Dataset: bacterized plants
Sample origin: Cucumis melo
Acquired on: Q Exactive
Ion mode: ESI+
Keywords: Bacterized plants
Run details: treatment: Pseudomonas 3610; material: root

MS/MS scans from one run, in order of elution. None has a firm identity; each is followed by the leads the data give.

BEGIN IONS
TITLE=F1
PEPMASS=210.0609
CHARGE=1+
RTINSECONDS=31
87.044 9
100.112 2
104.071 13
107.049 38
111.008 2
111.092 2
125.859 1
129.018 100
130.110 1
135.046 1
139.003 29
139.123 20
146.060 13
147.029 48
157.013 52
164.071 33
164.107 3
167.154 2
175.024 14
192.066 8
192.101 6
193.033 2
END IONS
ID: Losses from the precursor: H2O + NH3 to 175.024. Likely Citric acid, O=C(O)CC(O)(CC(=O)O)C(=O)O (C6H8O7, [M+NH4]+). Class: Carboxylic acids and derivatives.
Possible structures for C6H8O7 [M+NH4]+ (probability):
  88% Citric acid, O=C(O)CC(O)(CC(=O)O)C(=O)O
  12% none of these

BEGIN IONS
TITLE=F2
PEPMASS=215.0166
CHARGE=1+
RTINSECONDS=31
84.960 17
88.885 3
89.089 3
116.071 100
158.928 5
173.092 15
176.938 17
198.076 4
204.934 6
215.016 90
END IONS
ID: Likely inorganic or metal-containing ion. A better scan would help confirm this.

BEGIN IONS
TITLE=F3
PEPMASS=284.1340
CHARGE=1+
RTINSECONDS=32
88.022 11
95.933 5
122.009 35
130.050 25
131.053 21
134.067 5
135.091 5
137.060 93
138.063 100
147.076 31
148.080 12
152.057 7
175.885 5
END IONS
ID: Best ion formula, uncertain: C13H19N2O5+. What was isolated is the M+1 isotope of that ion.
